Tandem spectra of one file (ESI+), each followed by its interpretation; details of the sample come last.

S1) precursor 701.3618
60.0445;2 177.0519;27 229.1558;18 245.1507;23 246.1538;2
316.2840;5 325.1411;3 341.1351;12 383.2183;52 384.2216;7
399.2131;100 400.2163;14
No annotation. Observed at 342 s.

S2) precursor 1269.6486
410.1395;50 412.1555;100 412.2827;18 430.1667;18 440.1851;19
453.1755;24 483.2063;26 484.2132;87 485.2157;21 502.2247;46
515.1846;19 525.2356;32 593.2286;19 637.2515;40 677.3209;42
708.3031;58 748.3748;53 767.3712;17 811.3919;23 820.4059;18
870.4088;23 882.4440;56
Ion formula probably C63H89N12O16+. Likely class: Peptidomimetics. Observed at 639 s.
Ranked candidates for C63H88N12O16 [M+H]+: Cactinomycin, CCC(C)C1NC(=O)C(NC(=O)c2c3nc4c(C(=O)NC5C(=O)NC(C(C)C)C(=O)N6CCCC6C(=O)N(C)CC(=O)N(C)C(C(C)C)C(=O)OC5C)ccc(C)c4oc-3c(C)c(=O)c2N)C(C)OC(=O)C(C(C)C)N(C)C(=O)CN(C)C(=O)C2CCCN2C1=O (0.38); something else (0.62)

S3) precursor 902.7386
67.0542;63[C5H7+] 69.0698;34[C5H9+] 71.0854;43[C5H11+] 79.0541;28[C6H7+] 81.0333;27[C5H5O+]
81.0697;75[C6H9+] 93.0696;48[C7H9+] 95.0854;79[C7H11+] 97.1008;27[C7H13+] 107.0855;40[C8H11+]
109.1011;48[C8H13+] 121.1006;45[C9H13+] 135.1166;39[C10H15+] 151.1112;27[C10H15O+] 161.1321;27[C12H17+]
179.1420;39[C12H19O+] 277.2157;100[C18H29O2+] 573.4861;52[C37H65O4+] 587.4642;33[C37H63O5+] 589.4797;40[C37H65O5+]
611.4629;34 613.4788;40[C39H65O5+]
Ion formula probably C55H100NO8+. Observed at 662 s.

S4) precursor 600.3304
69.0699;63[C5H9+] 70.0732;7 81.0698;8[C6H9+] 93.0698;8[C7H9+] 95.0853;9[C7H11+]
107.0489;26[C7H7O+] 107.0855;7[C8H11+] 121.0646;12[C8H9O+] 163.1114;37[C11H15O+] 164.1149;12
262.1223;7[C18H16NO+] 298.1585;17[C22H20N+] 334.1552;6 336.1728;11[C25H22N+] 437.1927;6
438.1981;7 506.2680;21[C34H36NO3+] 511.3733;11 524.2786;100[C34H38NO4+] 525.2814;18
564.3110;7[C37H42NO4+] 582.3192;12[C37H44NO5+]
C37H46NO6+; most likely C37H45NO6 as [M+H]+. No structure assigned. Observed at 383 s.

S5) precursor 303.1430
69.0334;5[C4H5O+] 71.0855;21[C5H11+] 81.0334;6[C5H5O+] 81.0697;3 85.0283;8[C4H5O2+]
97.0282;11[C5H5O2+] 98.0235;7 99.0803;26[C6H11O+] 109.0283;6[C6H5O2+] 109.1011;3
113.0594;100[C6H9O2+] 127.0387;14[C6H7O3+] 135.1167;2 163.1113;4[C11H15O+] 181.0491;10
187.0598;3 205.0862;3 248.1037;13[C14H16O4+•] 258.1484;11 259.1488;3
261.0751;12 262.0787;3
The ion is C14H23O7+. A better scan would help confirm this. Observed at 519 s.

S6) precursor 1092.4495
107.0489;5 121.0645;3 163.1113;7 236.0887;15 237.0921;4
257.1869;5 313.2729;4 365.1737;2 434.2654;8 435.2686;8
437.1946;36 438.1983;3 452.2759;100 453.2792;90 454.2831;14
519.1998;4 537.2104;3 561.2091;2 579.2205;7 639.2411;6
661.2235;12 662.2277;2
Small ions: 163.1113 C11H15O+, 107.0489 C7H7O+. Observed at 386 s.

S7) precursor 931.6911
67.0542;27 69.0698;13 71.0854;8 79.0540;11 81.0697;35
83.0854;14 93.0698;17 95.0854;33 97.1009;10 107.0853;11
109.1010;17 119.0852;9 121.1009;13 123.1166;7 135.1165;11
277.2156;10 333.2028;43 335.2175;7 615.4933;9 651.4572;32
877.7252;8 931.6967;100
Small ions: 135.1165 C10H15+, 123.1166 C9H15+, 121.1009 C9H13+, 119.0852 C9H11+, 109.1010 C8H13+, 107.0853 C8H11+, 97.1009 C7H13+, 95.0854 C7H11+, 93.0698 C7H9+, 83.0854 C6H11+, 81.0697 C6H9+, 79.0540 C6H7+, 71.0854 C5H11+, 69.0698 C5H9+, 67.0542 C5H7+. Observed at 652 s.

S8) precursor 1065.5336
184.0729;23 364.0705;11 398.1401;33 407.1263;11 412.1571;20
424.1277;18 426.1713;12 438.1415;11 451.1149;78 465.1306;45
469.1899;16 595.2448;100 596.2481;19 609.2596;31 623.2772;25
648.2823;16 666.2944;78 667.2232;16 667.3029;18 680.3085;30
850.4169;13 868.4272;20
No annotation. Observed at 575 s.

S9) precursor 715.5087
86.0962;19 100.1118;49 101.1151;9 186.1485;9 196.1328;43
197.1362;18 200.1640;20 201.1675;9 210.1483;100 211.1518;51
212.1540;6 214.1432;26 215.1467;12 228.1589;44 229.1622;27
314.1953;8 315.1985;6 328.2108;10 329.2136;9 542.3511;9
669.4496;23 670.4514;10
Small ions: 100.1118 C6H14N+, 86.0962 C5H12N+. Commonly read as 86.0962 (leucine or isoleucine immonium), though other structures fit. Observed at 475 s.

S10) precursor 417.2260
58.0653;21 81.0697;13[C6H9+] 134.0962;36 143.0811;21 159.1165;20[C12H15+]
161.1322;12[C12H17+] 173.1322;12[C13H17+] 188.0551;16 200.0914;28 285.1478;65[C18H21O3+]
286.1526;12 287.1272;50[C17H19O4+] 302.1503;47[C18H22O4+•] 304.1644;12 309.1476;13
317.1738;22[C19H25O4+] 341.1739;67[C21H25O4+] 353.1736;20[C22H25O4+] 373.1997;12[C22H29O5+] 385.2015;16[C23H29O5+]
398.2733;13 417.2256;100[C24H33O6+ precursor]
C24H33O6+; most likely C24H32O6 as [M+H]+. No structure assigned. Observed at 406 s.

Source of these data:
Mass spectrometer: Q Exactive
Method: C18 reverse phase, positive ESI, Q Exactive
Run type: pooled QC
Dataset: Chemical and Genetic Fungal Diversity
